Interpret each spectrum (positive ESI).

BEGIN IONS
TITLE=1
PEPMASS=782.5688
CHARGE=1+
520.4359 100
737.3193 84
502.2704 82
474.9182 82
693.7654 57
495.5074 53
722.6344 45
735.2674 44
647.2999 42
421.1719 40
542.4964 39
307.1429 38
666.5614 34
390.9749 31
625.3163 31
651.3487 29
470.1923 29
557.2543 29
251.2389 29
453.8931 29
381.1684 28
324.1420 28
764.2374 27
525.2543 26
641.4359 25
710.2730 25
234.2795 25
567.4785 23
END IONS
A weak lead: PC 36:4, C44H80NO8P, [M+H]+. Much of the strong signal is not assigned to this ion. Elutes at 5215 s. Collision energy 35.

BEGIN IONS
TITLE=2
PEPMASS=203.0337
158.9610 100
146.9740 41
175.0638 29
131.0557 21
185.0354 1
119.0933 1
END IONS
Reads as inorganic or metal-containing ion. (p = 0.80). Elutes at 5220 s. Collision energy 35.

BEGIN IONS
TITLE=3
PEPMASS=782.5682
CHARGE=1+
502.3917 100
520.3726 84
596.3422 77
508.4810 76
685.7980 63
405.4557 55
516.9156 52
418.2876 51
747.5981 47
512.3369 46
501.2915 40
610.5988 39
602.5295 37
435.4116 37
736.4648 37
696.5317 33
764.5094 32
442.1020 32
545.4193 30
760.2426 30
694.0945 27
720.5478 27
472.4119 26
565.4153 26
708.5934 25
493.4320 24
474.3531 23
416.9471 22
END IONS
Ion formula probably C44H81NO8P+. This scan alone may not settle the call. Elutes at 5217 s. Collision energy 35.

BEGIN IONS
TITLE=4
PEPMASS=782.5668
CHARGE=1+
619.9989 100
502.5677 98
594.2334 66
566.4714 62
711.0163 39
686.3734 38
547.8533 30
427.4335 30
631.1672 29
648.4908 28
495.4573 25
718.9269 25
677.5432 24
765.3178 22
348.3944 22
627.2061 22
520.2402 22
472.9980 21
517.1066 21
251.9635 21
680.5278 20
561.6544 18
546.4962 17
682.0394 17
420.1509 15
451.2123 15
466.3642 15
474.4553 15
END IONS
Ion formula probably C44H81NO8P+. This scan alone may not settle the call. Much of the strong signal is not assigned to this ion. Elutes at 5219 s. Collision energy 35.

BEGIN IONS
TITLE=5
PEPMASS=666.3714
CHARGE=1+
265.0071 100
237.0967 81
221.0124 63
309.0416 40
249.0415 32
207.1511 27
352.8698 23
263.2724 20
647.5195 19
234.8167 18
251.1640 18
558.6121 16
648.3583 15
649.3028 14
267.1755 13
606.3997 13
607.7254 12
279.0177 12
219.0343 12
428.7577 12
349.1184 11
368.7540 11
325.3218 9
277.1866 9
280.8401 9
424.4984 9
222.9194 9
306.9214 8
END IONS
Formula: undetermined. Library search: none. Elutes at 5204 s. Collision energy 35.

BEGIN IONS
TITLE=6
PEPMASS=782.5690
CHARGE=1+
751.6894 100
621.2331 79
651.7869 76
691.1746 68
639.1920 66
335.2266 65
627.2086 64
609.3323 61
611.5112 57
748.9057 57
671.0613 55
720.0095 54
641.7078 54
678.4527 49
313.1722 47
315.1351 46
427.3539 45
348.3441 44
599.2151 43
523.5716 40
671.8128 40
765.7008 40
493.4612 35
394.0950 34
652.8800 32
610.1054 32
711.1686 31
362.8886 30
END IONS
Ion formula probably C44H81NO8P+. Much of the strong signal is not assigned to this ion. Elutes at 5214 s. Collision energy 35.

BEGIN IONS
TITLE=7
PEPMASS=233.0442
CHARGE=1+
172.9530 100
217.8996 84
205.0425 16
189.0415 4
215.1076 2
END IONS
Reads as inorganic or metal-containing ion. (p = 0.65). Elutes at 5199 s. Collision energy 35.

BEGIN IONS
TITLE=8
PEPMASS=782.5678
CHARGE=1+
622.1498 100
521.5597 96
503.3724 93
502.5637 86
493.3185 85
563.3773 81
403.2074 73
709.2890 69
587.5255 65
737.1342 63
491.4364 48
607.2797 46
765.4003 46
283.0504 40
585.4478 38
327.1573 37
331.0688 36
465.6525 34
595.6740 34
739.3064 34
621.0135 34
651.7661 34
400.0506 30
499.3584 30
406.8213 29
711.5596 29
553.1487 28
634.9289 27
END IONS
Ion formula probably C44H81NO8P+. This scan alone may not settle the call. Elutes at 5212 s. Collision energy 35.

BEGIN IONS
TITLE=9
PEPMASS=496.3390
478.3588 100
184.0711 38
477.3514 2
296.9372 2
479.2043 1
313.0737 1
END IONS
Ion formula probably C24H51NO7P+. Much of the strong signal is not assigned to this ion. Elutes at 5230 s. Collision energy 35.

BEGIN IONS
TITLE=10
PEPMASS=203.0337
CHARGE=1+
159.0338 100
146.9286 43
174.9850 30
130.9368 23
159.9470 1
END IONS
Reads as inorganic or metal-containing ion. (p = 0.65). Elutes at 5223 s. Collision energy 35.

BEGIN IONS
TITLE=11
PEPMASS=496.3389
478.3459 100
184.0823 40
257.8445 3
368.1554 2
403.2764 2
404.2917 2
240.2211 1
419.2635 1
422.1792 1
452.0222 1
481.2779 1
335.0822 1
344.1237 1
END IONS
Ion formula probably C24H51NO7P+. Much of the strong signal is not assigned to this ion. Elutes at 5226 s. Collision energy 35.

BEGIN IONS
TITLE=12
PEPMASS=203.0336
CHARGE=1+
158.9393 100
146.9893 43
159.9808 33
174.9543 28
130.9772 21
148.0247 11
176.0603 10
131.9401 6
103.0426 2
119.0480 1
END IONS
Reads as inorganic or metal-containing ion. (p = 0.65). Elutes at 5232 s. Collision energy 35.

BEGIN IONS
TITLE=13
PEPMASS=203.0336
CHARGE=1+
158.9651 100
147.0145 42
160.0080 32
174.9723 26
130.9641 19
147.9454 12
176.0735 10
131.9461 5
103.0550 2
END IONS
Reads as inorganic or metal-containing ion. This scan alone may not settle the call. (p = 0.78). Elutes at 5231 s. Collision energy 35.

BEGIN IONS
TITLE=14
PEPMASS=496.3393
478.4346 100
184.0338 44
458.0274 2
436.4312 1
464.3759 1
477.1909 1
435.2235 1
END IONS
Ion formula probably C24H51NO7P+. This scan alone may not settle the call. Much of the strong signal is not assigned to this ion. Elutes at 5203 s. Collision energy 35.

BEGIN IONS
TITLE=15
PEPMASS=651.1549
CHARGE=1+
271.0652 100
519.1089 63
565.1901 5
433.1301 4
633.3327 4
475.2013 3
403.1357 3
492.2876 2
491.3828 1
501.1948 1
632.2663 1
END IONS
Ion formula probably C29H31O17+. (p = 0.57). Elutes at 5200 s. Collision energy 35.
Fragment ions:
- 271.0652: C8H15O10+
- 433.1301: C25H21O7+
Possible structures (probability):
- Malonylapiin, O=C(O)CC(=O)OCC1OC(Oc2cc(O)c3c(=O)cc(-c4ccc(O)cc4)oc3c2)C(OC2OCC(O)(CO)C2O)C(O)C1O as [M+H]+: 10%
- O=C(O)CC(=O)OCC1OC(Oc2cc3c(O)cc(O)cc3[o+]c2-c2ccc(O)cc2)C(OC2OCC(O)C(O)C2O)C(O)C1O as [M]+: 5%
- other: 85%

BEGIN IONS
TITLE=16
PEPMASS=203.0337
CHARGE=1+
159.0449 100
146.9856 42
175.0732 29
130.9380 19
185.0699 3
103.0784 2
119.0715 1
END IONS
Tentatively Bergaptol, O=c1ccc2c(O)c3ccoc3cc2o1 (C11H6O4, [M+H]+). Class: Coumarins and derivatives. This scan alone may not settle the call. (p = 0.52). Elutes at 5221 s. Collision energy 35.
Fragment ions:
- 159.0449: C10H7O2+ (loss of CO2)
Possible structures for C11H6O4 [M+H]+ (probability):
- Bergaptol, O=c1ccc2c(O)c3ccoc3cc2o1: 52%
- Heratomol, O=c1ccc2cc(O)c3occc3c2o1: 5%
- Isobergaptol, O=c1ccc2c(O)cc3occc3c2o1: 5%
- other: 38%

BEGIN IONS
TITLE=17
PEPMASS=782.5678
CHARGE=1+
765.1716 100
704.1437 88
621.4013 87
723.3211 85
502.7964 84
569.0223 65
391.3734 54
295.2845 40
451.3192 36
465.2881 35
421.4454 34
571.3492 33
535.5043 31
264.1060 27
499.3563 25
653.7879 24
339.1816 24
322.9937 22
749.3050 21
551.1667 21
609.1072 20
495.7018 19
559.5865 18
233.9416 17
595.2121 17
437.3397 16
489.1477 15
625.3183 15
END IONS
Ion formula probably C44H81NO8P+. This scan alone may not settle the call. Much of the strong signal is not assigned to this ion. Elutes at 5234 s. Collision energy 35.

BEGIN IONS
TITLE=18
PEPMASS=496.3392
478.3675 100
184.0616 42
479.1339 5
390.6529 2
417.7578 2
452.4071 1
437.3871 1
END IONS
Ion formula probably C24H51NO7P+. This scan alone may not settle the call. Much of the strong signal is not assigned to this ion. Elutes at 5205 s. Collision energy 35.

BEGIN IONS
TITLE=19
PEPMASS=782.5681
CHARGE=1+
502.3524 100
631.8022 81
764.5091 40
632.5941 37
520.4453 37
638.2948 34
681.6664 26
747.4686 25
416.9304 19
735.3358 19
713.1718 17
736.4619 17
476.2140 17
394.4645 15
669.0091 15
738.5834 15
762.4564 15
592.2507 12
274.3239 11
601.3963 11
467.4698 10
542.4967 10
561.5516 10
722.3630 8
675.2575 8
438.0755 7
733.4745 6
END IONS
A weak lead: PC 36:4, C44H80NO8P, [M+H]+. Much of the strong signal is not assigned to this ion. Elutes at 5195 s. Collision energy 35.

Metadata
Listed for the study as a whole: Petroselinum crispum, blank sample
MS platform: LTQ-FT (Thermo Fisher Scientific)
Run details: tissue: shoot; cultivar: Paramount; treatment: greenhouse grown, 15N labeled; organism: Petroselinum crispum
Title: LC-MS analysis of parsley
